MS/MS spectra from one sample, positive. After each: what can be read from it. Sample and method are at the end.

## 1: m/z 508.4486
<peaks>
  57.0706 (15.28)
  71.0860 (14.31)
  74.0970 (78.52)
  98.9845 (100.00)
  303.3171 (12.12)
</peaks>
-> Ranked ion formulas (unconfirmed): C28H63NO4P+, score 0.72. If C28H63NO4P+: peaks explained: 98.9845 H4O4P+, 74.0970 C4H12N+, 71.0860 C5H11+, 57.0706 C4H9+. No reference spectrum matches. It comes off at 401 s.

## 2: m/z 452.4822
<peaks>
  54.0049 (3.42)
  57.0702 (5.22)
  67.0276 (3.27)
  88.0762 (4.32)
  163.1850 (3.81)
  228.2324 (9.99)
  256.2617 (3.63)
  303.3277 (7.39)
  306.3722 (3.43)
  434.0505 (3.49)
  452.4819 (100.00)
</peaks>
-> Ion C30H62NO+, likely [M+H]+ of C30H61NO; structure open. It comes off at 399 s.

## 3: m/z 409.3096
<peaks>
  57.0705 (100.00) (C4H9+)
  141.0543 (7.37)
  223.1115 (5.65) (C16H15O+)
  239.1399 (3.45)
  241.1214 (31.05)
  257.1537 (7.98) (C17H21O2+)
  279.1733 (8.88)
  297.1843 (42.48) (C20H25O2+)
  335.2363 (12.35) (C24H31O+ loss of C4H10O)
  353.2469 (52.05) (C24H33O2+ loss of C4H8)
  409.3125 (11.40) (C28H41O2+ precursor)
</peaks>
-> Ion C28H41O2+, likely [M+H]+ of C28H40O2; structure open. It comes off at 377 s.
Chance of each structure for C28H40O2 [M+H]+: CC(C)(C)C1=CC(=C2C=C(C(C)(C)C)C(=O)C(C(C)(C)C)=C2)C=C(C(C)(C)C)C1=O, p=34%; CC(C)(C)C1=CC(=C2C=C(C(C)(C)C)C=C(C(C)(C)C)C2=O)C(=O)C(C(C)(C)C)=C1, p=10%; CCC(C)C1=CC(=C2C=C(C(C)CC)C(=O)C(C(C)CC)=C2)C=C(C(C)CC)C1=O, p=6%; CC(C)(C)C1=CC(=O)C=C(C(C)(C)C)C1=C1C(C(C)(C)C)=CC(=O)C=C1C(C)(C)C, p=3%; other, p=47%

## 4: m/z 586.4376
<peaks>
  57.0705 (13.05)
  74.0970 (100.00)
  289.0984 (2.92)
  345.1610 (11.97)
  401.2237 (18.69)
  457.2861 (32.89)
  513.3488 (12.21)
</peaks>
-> By mass alone: 74.0970 C4H12N+. Ranked ion formulas (unconfirmed): C36H61NO3P+, score 0.17. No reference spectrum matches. It comes off at 386 s.

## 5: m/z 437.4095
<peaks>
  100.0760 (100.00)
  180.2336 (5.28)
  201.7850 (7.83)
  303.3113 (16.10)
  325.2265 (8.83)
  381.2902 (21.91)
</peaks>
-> By mass alone: 100.0760 C5H10NO+. Ranked ion formulas (unconfirmed): C27H53N2O2+, score 0.21. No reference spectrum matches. It comes off at 384 s.

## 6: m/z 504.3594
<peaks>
  57.0705 (15.93) (C4H9+)
  220.9644 (4.81)
  235.0515 (49.44) (C12H12O3P+)
  235.0785 (2.94)
  291.1141 (59.72) (C16H20O3P+)
  291.1522 (2.69)
  347.1766 (100.00) (C20H28O3P+)
  403.2393 (29.15) (C24H36O3P+)
  459.2990 (5.15)
</peaks>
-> Best ion formula, uncertain: C30H51NO3P+. Another ion of the same compound would help confirm this. It comes off at 382 s.

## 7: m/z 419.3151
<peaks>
  50.0781 (4.16)
  57.0705 (52.25) (C4H9+)
  71.0861 (100.00) (C5H11+)
  85.1016 (52.98) (C6H13+)
  149.0233 (99.76) (C8H5O3+)
  219.2413 (18.07)
  228.2184 (4.04)
  251.0462 (7.39)
  285.0612 (5.10)
  303.3354 (5.41)
  348.1781 (3.99)
  373.0659 (4.13)
</peaks>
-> Ion C26H43O4+, likely [M+H]+ of C26H42O4; structure open. Likely class: Benzene and substituted derivatives. It comes off at 390 s.
Chance of each structure for C26H42O4 [M+H]+: Diisononyl phthalate, CC(C)CCCCCCOC(=O)c1ccccc1C(=O)OCCCCCCC(C)C, p=30%; Bis(3,5,5-trimethylhexyl) phthalate, CC(CCOC(=O)c1ccccc1C(=O)OCCC(C)CC(C)(C)C)CC(C)(C)C, p=5%; bis(2,4-dimethylheptyl) benzene-1,2-dicarboxylate, CCCC(C)CC(C)COC(=O)c1ccccc1C(=O)OCC(C)CC(C)CCC, p=3%; other, p=62%

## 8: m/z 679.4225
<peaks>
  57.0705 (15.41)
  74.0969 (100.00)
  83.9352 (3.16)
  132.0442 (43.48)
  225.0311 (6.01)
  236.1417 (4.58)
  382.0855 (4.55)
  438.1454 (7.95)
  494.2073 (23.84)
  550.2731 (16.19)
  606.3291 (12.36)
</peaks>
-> By mass alone: 132.0442 C8H6NO+, 74.0969 C4H12N+. Formula: undetermined. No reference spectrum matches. It comes off at 380 s.

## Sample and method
The study covers: Pseudomonas fluorescens CHA0, Pseudomonas donghuensis, Pseudomonas chlororaphis
Acquired on: Q Exactive HF
Preparation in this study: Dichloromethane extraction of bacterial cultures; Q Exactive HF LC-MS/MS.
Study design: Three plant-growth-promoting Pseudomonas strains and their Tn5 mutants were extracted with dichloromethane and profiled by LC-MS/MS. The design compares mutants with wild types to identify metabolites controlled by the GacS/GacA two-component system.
Sample: extract: dichloromethane
Project: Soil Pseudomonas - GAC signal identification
